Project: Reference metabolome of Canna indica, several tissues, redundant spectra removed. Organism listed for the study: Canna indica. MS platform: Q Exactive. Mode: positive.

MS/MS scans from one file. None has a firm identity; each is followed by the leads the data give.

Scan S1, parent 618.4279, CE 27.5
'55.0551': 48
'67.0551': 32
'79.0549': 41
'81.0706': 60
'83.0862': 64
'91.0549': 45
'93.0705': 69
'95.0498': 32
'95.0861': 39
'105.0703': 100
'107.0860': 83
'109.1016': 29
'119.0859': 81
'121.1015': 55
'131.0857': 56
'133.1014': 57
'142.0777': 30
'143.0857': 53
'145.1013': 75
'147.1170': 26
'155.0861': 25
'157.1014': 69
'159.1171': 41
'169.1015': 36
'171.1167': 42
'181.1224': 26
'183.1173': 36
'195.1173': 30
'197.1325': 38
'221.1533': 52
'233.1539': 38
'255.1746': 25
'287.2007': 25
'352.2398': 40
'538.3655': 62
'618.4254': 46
By mass alone: 169.1015 C13H13+, 159.1171 C12H15+, 157.1014 C12H13+, 155.0861 C12H11+, 147.1170 C11H15+, 145.1013 C11H13+, 143.0857 C11H11+, 133.1014 C10H13+, 131.0857 C10H11+, 121.1015 C9H13+, 119.0859 C9H11+, 109.1016 C8H13+, 107.0860 C8H11+, 105.0703 C8H9+, 95.0861 C7H11+, 95.0498 C6H7O+, 93.0705 C7H9+, 91.0549 C7H7+, 83.0862 C6H11+, 81.0706 C6H9+, 79.0549 C6H7+. No confident formula. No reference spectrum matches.

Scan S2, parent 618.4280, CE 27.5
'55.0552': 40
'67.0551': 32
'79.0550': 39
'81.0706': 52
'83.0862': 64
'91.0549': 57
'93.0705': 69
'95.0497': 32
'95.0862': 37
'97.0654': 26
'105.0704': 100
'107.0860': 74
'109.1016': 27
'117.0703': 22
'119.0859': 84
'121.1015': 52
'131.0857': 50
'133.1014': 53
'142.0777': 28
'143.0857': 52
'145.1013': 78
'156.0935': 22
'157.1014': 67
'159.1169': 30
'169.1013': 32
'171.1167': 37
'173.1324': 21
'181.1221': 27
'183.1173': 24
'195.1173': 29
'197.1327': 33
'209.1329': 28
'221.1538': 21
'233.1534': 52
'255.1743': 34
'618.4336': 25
By mass alone: 169.1013 C13H13+, 159.1169 C12H15+, 157.1014 C12H13+, 145.1013 C11H13+, 143.0857 C11H11+, 133.1014 C10H13+, 131.0857 C10H11+, 121.1015 C9H13+, 119.0859 C9H11+, 117.0703 C9H9+, 109.1016 C8H13+, 107.0860 C8H11+, 105.0704 C8H9+, 97.0654 C6H9O+, 95.0862 C7H11+, 95.0497 C6H7O+, 93.0705 C7H9+, 91.0549 C7H7+, 83.0862 C6H11+, 81.0706 C6H9+, 79.0550 C6H7+. No confident formula. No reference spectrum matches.

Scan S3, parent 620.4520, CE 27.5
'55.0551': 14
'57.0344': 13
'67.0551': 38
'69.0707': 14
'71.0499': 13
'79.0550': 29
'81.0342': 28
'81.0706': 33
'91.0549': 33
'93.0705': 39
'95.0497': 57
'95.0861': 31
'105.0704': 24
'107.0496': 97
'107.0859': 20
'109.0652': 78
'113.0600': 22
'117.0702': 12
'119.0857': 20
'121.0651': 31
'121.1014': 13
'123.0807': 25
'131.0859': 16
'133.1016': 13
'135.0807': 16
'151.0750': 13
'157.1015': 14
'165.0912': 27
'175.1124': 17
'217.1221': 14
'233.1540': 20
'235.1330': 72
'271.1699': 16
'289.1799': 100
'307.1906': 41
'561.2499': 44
Candidate ion formulas, none certain: C36H62NO7+ (90% of fragment height). Assuming C36H62NO7+: fragment formulas: 307.1906 C18H27O4+, 289.1799 C18H25O3+, 271.1699 C18H23O2+, 235.1330 C14H19O3+, 233.1540 C15H21O2+, 217.1221 C14H17O2+, 175.1124 C12H15O+, 165.0912 C10H13O2+, 157.1015 C12H13+, 151.0750 C9H11O2+, 135.0807 C9H11O+, 133.1016 C10H13+, 131.0859 C10H11+, 123.0807 C8H11O+, 121.1014 C9H13+, 121.0651 C8H9O+, 119.0857 C9H11+, 117.0702 C9H9+, 113.0600 C6H9O2+, 109.0652 C7H9O+, 107.0859 C8H11+, 107.0496 C7H7O+, 105.0704 C8H9+, 95.0861 C7H11+, 95.0497 C6H7O+, 93.0705 C7H9+, 91.0549 C7H7+, 81.0706 C6H9+, 81.0342 C5H5O+, 79.0550 C6H7+, 71.0499 C4H7O+, 69.0707 C5H9+, 67.0551 C5H7+, 57.0344 C3H5O+, 55.0551 C4H7+. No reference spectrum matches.

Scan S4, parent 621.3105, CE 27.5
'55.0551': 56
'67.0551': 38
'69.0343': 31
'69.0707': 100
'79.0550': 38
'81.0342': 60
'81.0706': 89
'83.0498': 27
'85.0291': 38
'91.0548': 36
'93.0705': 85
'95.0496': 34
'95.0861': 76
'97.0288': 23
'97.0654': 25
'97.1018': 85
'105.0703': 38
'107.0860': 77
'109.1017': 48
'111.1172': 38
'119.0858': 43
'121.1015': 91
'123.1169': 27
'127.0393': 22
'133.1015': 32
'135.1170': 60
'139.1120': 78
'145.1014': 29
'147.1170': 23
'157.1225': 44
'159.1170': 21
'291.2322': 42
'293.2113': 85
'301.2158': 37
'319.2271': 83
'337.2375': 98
By mass alone: 159.1170 C12H15+, 157.1225 C9H17O2+, 147.1170 C11H15+, 145.1014 C11H13+, 139.1120 C9H15O+, 135.1170 C10H15+, 133.1015 C10H13+, 127.0393 C6H7O3+, 123.1169 C9H15+, 121.1015 C9H13+, 119.0858 C9H11+, 111.1172 C8H15+, 109.1017 C8H13+, 107.0860 C8H11+, 105.0703 C8H9+, 97.1018 C7H13+, 97.0654 C6H9O+, 97.0288 C5H5O2+, 95.0861 C7H11+, 95.0496 C6H7O+, 93.0705 C7H9+, 91.0548 C7H7+, 85.0291 C4H5O2+, 83.0498 C5H7O+, 81.0706 C6H9+, 81.0342 C5H5O+, 79.0550 C6H7+. No confident formula. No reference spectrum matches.

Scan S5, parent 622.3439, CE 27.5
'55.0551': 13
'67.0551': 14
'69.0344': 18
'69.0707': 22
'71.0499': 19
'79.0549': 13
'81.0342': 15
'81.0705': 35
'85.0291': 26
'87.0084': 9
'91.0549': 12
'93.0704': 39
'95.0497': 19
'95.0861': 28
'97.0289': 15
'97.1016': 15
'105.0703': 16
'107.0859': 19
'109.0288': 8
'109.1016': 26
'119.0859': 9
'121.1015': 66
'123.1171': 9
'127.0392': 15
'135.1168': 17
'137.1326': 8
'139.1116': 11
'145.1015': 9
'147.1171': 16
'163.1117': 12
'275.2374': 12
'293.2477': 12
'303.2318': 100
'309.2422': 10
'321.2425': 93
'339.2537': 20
Ion C29H52NO13+, likely [M+NH4]+ of C29H48O13; structure open. Confidence 0.96.
Peaks:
- 339.2537 = C20H35O4+
- 293.2477 = C19H33O2+
- 275.2374 = C19H31O+
- 163.1117 = C11H15O+
- 147.1171 = C11H15+
- 145.1015 = C11H13+
- 139.1116 = C9H15O+
- 137.1326 = C10H17+
- 135.1168 = C10H15+
- 127.0392 = C6H7O3+
- 123.1171 = C9H15+
- 121.1015 = C9H13+
- 119.0859 = C9H11+
- 109.1016 = C8H13+
- 109.0288 = C6H5O2+
- 107.0859 = C8H11+
- 105.0703 = C8H9+
- 97.1016 = C7H13+
- 97.0289 = C5H5O2+
- 95.0861 = C7H11+
- 95.0497 = C6H7O+
- 93.0704 = C7H9+
- 91.0549 = C7H7+
- 87.0084 = C3H3O3+
- 85.0291 = C4H5O2+
- 81.0705 = C6H9+
- 81.0342 = C5H5O+
- 79.0549 = C6H7+
- 71.0499 = C4H7O+
- 69.0707 = C5H9+
- 69.0344 = C4H5O+
- 67.0551 = C5H7+
- 55.0551 = C4H7+

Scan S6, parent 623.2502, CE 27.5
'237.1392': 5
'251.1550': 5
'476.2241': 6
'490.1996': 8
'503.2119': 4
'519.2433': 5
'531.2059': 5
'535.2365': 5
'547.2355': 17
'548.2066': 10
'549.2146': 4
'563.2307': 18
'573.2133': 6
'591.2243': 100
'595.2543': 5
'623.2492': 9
Ion C35H35N4O7+, likely [M+H]+ of C35H34N4O7; structure open. Likely class: Tetrapyrroles and derivatives. Confidence 0.77.
Peaks:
- 623.2492 = C35H35N4O7+ precursor
- 591.2243 = C34H31N4O6+ (loss of CH4O)
- 563.2307 = C33H31N4O5+ (loss of C2H4O2)
- 549.2146 = C32H29N4O5+ (loss of C3H6O2)
- 548.2066 = C32H28N4O5+•
- 547.2355 = C33H31N4O4+ (loss of C2H4O3)
- 535.2365 = C32H31N4O4+ (loss of C3H4O3)
- 490.1996 = C27H28N3O6+
- 476.2241 = C32H30NO3+
- 251.1550 = C17H19N2+
- 237.1392 = C16H17N2+

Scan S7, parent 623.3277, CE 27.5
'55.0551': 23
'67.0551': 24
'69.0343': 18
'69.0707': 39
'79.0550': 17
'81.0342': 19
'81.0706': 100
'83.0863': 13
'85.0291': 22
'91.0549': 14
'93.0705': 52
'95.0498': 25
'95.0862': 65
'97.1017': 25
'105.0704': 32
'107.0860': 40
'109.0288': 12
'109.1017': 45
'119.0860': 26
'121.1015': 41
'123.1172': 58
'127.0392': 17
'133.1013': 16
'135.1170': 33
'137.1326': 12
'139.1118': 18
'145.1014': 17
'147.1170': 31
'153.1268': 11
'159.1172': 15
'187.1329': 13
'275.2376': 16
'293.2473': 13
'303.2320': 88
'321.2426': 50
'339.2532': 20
Candidate ion formulas, none certain: C29H51O14+ (87% of fragment height). Top candidate: [M+H]+ of C29H50O14. Assuming C29H51O14+: main product ions: 339.2532 C20H35O4+, 321.2426 C20H33O3+, 303.2320 C20H31O2+, 275.2376 C19H31O+, 187.1329 C10H19O3+, 159.1172 C12H15+, 147.1170 C11H15+, 145.1014 C11H13+, 139.1118 C9H15O+, 137.1326 C10H17+, 135.1170 C10H15+, 133.1013 C10H13+, 127.0392 C6H7O3+, 123.1172 C9H15+, 121.1015 C9H13+, 119.0860 C9H11+, 109.1017 C8H13+, 109.0288 C6H5O2+, 107.0860 C8H11+, 105.0704 C8H9+, 97.1017 C7H13+, 95.0862 C7H11+, 95.0498 C6H7O+, 93.0705 C7H9+, 91.0549 C7H7+, 85.0291 C4H5O2+, 83.0863 C6H11+, 81.0706 C6H9+, 81.0342 C5H5O+, 79.0550 C6H7+, 69.0707 C5H9+, 69.0343 C4H5O+, 67.0551 C5H7+, 55.0551 C4H7+. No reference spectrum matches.

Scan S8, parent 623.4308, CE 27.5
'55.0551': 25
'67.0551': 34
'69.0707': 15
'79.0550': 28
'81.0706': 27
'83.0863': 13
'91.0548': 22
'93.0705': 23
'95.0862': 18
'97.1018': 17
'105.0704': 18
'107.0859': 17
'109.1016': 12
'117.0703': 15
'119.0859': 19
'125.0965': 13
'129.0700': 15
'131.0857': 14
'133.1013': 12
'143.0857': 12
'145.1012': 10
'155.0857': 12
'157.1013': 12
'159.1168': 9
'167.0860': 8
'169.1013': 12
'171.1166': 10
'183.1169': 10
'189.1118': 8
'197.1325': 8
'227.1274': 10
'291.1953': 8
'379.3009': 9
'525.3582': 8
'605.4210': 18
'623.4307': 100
Mass differences fit H2O to 605.4210. By mass alone: 169.1013 C13H13+, 157.1013 C12H13+, 155.0857 C12H11+, 145.1012 C11H13+, 143.0857 C11H11+, 133.1013 C10H13+, 131.0857 C10H11+, 129.0700 C10H9+, 125.0965 C8H13O+, 119.0859 C9H11+, 117.0703 C9H9+, 109.1016 C8H13+, 107.0859 C8H11+, 105.0704 C8H9+, 97.1018 C7H13+, 95.0862 C7H11+, 93.0705 C7H9+, 91.0548 C7H7+, 83.0863 C6H11+, 81.0706 C6H9+, 79.0550 C6H7+. No confident formula. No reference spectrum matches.

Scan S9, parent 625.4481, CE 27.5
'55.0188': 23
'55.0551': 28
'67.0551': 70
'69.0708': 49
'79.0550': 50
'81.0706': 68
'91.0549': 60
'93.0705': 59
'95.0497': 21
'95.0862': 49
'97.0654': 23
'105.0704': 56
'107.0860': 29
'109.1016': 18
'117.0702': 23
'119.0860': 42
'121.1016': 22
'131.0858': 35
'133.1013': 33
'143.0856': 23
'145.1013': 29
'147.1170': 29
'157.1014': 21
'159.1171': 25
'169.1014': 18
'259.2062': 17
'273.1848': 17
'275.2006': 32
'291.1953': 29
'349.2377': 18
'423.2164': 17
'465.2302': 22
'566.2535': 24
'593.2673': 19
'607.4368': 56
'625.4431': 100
By mass alone: 169.1014 C13H13+, 159.1171 C12H15+, 157.1014 C12H13+, 147.1170 C11H15+, 145.1013 C11H13+, 143.0856 C11H11+, 133.1013 C10H13+, 131.0858 C10H11+, 121.1016 C9H13+, 119.0860 C9H11+, 117.0702 C9H9+, 109.1016 C8H13+, 107.0860 C8H11+, 105.0704 C8H9+, 97.0654 C6H9O+, 95.0862 C7H11+, 95.0497 C6H7O+, 93.0705 C7H9+, 91.0549 C7H7+, 81.0706 C6H9+, 79.0550 C6H7+. No confident formula. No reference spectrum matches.

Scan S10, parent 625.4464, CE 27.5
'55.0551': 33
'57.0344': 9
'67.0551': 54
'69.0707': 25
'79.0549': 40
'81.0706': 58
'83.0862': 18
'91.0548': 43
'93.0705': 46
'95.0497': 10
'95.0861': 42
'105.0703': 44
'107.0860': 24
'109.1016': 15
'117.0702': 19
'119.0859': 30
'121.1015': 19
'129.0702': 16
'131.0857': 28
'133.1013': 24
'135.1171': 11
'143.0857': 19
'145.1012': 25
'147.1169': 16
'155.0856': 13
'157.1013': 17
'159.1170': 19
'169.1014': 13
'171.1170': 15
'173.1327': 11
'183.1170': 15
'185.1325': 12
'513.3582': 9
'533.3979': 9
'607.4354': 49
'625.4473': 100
Best ion formula, uncertain: C39H61O6+. Confidence 0.81.
Peaks:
- 625.4473 = C39H61O6+ precursor
- 513.3582 = C32H49O5+
- 185.1325 = C14H17+
- 183.1170 = C14H15+
- 173.1327 = C13H17+
- 171.1170 = C13H15+
- 169.1014 = C13H13+
- 159.1170 = C12H15+
- 157.1013 = C12H13+
- 155.0856 = C12H11+
- 147.1169 = C11H15+
- 145.1012 = C11H13+
- 143.0857 = C11H11+
- 135.1171 = C10H15+
- 133.1013 = C10H13+
- 131.0857 = C10H11+
- 129.0702 = C10H9+
- 121.1015 = C9H13+
- 119.0859 = C9H11+
- 117.0702 = C9H9+
- 109.1016 = C8H13+
- 107.0860 = C8H11+
- 105.0703 = C8H9+
- 95.0861 = C7H11+
- 95.0497 = C6H7O+
- 93.0705 = C7H9+
- 91.0548 = C7H7+
- 83.0862 = C6H11+
- 81.0706 = C6H9+
- 79.0549 = C6H7+
- 69.0707 = C5H9+
- 67.0551 = C5H7+
- 57.0344 = C3H5O+
- 55.0551 = C4H7+

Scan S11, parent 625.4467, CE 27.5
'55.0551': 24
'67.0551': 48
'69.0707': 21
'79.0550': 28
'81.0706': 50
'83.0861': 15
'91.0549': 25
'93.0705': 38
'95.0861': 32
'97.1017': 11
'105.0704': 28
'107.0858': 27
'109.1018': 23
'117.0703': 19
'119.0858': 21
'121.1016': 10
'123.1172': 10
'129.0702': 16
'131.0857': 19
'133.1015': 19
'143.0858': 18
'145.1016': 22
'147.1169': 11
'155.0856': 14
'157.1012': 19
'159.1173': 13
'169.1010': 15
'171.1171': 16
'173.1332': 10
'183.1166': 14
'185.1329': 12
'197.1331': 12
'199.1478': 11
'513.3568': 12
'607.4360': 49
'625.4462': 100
Best ion formula, uncertain: C39H61O6+. Confidence 0.81.
Peaks:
- 625.4462 = C39H61O6+ precursor
- 607.4360 = C39H59O5+ (loss of H2O)
- 197.1331 = C15H17+
- 185.1329 = C14H17+
- 183.1166 = C14H15+
- 173.1332 = C13H17+
- 171.1171 = C13H15+
- 169.1010 = C13H13+
- 159.1173 = C12H15+
- 157.1012 = C12H13+
- 155.0856 = C12H11+
- 147.1169 = C11H15+
- 145.1016 = C11H13+
- 143.0858 = C11H11+
- 133.1015 = C10H13+
- 131.0857 = C10H11+
- 129.0702 = C10H9+
- 123.1172 = C9H15+
- 121.1016 = C9H13+
- 119.0858 = C9H11+
- 117.0703 = C9H9+
- 109.1018 = C8H13+
- 107.0858 = C8H11+
- 105.0704 = C8H9+
- 97.1017 = C7H13+
- 95.0861 = C7H11+
- 93.0705 = C7H9+
- 91.0549 = C7H7+
- 83.0861 = C6H11+
- 81.0706 = C6H9+
- 79.0550 = C6H7+
- 69.0707 = C5H9+
- 67.0551 = C5H7+
- 55.0551 = C4H7+

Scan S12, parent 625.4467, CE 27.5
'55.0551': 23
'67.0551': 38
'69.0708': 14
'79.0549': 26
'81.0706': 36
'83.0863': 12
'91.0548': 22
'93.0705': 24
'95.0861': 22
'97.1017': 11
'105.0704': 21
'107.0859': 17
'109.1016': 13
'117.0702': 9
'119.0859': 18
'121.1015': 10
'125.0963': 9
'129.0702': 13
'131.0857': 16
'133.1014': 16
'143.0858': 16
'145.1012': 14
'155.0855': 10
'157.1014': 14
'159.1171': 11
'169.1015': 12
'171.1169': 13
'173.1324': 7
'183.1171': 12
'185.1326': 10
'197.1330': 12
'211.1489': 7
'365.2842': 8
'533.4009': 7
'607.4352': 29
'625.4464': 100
Best ion formula, uncertain: C39H61O6+. Confidence 0.81.
Peaks:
- 625.4464 = C39H61O6+ precursor
- 533.4009 = C36H53O3+ (loss of C3H8O3)
- 365.2842 = C26H37O+
- 211.1489 = C16H19+
- 197.1330 = C15H17+
- 185.1326 = C14H17+
- 183.1171 = C14H15+
- 173.1324 = C13H17+
- 171.1169 = C13H15+
- 169.1015 = C13H13+
- 159.1171 = C12H15+
- 157.1014 = C12H13+
- 155.0855 = C12H11+
- 145.1012 = C11H13+
- 143.0858 = C11H11+
- 133.1014 = C10H13+
- 131.0857 = C10H11+
- 129.0702 = C10H9+
- 125.0963 = C8H13O+
- 121.1015 = C9H13+
- 119.0859 = C9H11+
- 117.0702 = C9H9+
- 109.1016 = C8H13+
- 107.0859 = C8H11+
- 105.0704 = C8H9+
- 97.1017 = C7H13+
- 95.0861 = C7H11+
- 93.0705 = C7H9+
- 91.0548 = C7H7+
- 83.0863 = C6H11+
- 81.0706 = C6H9+
- 79.0549 = C6H7+
- 69.0708 = C5H9+
- 67.0551 = C5H7+
- 55.0551 = C4H7+

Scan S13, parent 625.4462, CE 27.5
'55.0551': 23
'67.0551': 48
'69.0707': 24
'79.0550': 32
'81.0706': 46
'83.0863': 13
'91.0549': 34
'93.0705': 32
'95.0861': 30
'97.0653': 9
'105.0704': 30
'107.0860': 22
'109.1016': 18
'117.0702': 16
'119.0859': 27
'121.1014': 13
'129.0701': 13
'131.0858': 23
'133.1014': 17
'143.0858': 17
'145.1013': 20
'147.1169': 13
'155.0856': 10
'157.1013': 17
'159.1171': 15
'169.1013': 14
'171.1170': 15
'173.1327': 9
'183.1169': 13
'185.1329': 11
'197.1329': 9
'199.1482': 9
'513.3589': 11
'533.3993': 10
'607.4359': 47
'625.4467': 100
Best ion formula, uncertain: C39H61O6+. Confidence 0.81.
Peaks:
- 625.4467 = C39H61O6+ precursor
- 607.4359 = C39H59O5+ (loss of H2O)
- 533.3993 = C36H53O3+ (loss of C3H8O3)
- 513.3589 = C32H49O5+
- 199.1482 = C15H19+
- 197.1329 = C15H17+
- 185.1329 = C14H17+
- 183.1169 = C14H15+
- 173.1327 = C13H17+
- 171.1170 = C13H15+
- 169.1013 = C13H13+
- 159.1171 = C12H15+
- 157.1013 = C12H13+
- 155.0856 = C12H11+
- 147.1169 = C11H15+
- 145.1013 = C11H13+
- 143.0858 = C11H11+
- 133.1014 = C10H13+
- 131.0858 = C10H11+
- 129.0701 = C10H9+
- 121.1014 = C9H13+
- 119.0859 = C9H11+
- 117.0702 = C9H9+
- 109.1016 = C8H13+
- 107.0860 = C8H11+
- 105.0704 = C8H9+
- 97.0653 = C6H9O+
- 95.0861 = C7H11+
- 93.0705 = C7H9+
- 91.0549 = C7H7+
- 83.0863 = C6H11+
- 81.0706 = C6H9+
- 79.0550 = C6H7+
- 69.0707 = C5H9+
- 67.0551 = C5H7+
- 55.0551 = C4H7+

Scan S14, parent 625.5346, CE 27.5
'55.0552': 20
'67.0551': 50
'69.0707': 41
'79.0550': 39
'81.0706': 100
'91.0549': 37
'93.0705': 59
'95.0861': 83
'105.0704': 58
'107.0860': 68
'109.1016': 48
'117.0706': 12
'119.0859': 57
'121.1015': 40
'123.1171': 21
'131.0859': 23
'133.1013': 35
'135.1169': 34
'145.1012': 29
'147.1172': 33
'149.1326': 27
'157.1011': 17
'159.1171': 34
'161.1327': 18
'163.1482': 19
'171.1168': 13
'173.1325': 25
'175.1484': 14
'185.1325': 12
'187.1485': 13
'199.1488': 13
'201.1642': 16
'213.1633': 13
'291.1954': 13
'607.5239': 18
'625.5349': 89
Best ion formula, uncertain: C45H69O+. Confidence 0.58.
Peaks:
- 625.5349 = C45H69O+ precursor
- 607.5239 = C45H67+ (loss of H2O)
- 201.1642 = C15H21+
- 199.1488 = C15H19+
- 187.1485 = C14H19+
- 185.1325 = C14H17+
- 175.1484 = C13H19+
- 173.1325 = C13H17+
- 171.1168 = C13H15+
- 163.1482 = C12H19+
- 161.1327 = C12H17+
- 159.1171 = C12H15+
- 157.1011 = C12H13+
- 149.1326 = C11H17+
- 147.1172 = C11H15+
- 145.1012 = C11H13+
- 135.1169 = C10H15+
- 133.1013 = C10H13+
- 131.0859 = C10H11+
- 123.1171 = C9H15+
- 121.1015 = C9H13+
- 119.0859 = C9H11+
- 117.0706 = C9H9+
- 109.1016 = C8H13+
- 107.0860 = C8H11+
- 105.0704 = C8H9+
- 95.0861 = C7H11+
- 93.0705 = C7H9+
- 91.0549 = C7H7+
- 81.0706 = C6H9+
- 79.0550 = C6H7+
- 69.0707 = C5H9+
- 67.0551 = C5H7+
- 55.0552 = C4H7+

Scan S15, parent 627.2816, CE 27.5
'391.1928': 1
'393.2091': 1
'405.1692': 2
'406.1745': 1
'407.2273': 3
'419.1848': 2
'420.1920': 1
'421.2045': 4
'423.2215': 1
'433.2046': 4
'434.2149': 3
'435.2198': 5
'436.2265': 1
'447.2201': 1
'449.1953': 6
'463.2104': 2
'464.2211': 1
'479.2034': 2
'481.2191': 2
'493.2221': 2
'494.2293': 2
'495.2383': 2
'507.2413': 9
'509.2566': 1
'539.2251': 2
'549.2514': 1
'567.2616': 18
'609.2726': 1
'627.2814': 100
Ion C35H39N4O7+, likely [M+H]+ of C35H38N4O7; structure open. Likely class: Tetrapyrroles and derivatives. Confidence 0.81.
Possible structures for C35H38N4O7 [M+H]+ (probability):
- CCC1c2cc3[nH]c4c(c3C)C(=O)C(O)(C(=O)OC)c4c3nc(cc4[nH]c(cc(n2)C1C)c(C(C)=O)c4C)C(C)C3CCC(=O)O (0.29)
- CC(=O)c1c(C)c2[nH]c1=Cc1[nH]c(c(CCC(=O)O)c1C)C=c1[nH]c(c(CCC(=O)O)c1C)=Cc1[nH]c(c(C)c1CCC(=O)O)C=2 (in silico) (0.03)
- something else (0.68)
Peaks:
- 627.2814 = C35H39N4O7+ precursor
- 609.2726 = C35H37N4O6+ (loss of H2O)
- 567.2616 = C33H35N4O5+ (loss of C2H4O2)
- 549.2514 = C33H33N4O4+ (loss of C2H6O3)
- 507.2413 = C31H31N4O3+
- 494.2293 = C27H32N3O6+
- 463.2104 = C26H29N3O5+•
- 449.1953 = C25H27N3O5+•
- 447.2201 = C29H27N4O+
- 435.2198 = C28H27N4O+
- 433.2046 = C28H25N4O+
- 421.2045 = C27H25N4O+
- 420.1920 = C24H26N3O4+
- 419.1848 = C24H25N3O4+•
- 405.1692 = C23H23N3O4+•
- 393.2091 = C26H25N4+

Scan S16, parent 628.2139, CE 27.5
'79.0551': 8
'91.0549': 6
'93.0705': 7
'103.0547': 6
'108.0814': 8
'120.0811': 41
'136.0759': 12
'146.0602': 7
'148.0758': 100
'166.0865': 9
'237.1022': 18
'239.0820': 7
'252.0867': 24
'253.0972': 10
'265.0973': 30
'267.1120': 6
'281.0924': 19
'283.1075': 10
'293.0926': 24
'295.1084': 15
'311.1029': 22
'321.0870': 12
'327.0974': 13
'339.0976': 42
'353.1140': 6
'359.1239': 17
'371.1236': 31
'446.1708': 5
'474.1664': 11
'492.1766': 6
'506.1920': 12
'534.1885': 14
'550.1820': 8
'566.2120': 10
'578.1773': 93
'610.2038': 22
By mass alone: 148.0758 C9H10NO+, 146.0602 C9H8NO+, 136.0759 C8H10NO+, 120.0811 C8H10N+, 108.0814 C7H10N+, 103.0547 C8H7+, 93.0705 C7H9+, 91.0549 C7H7+. No confident formula. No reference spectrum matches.
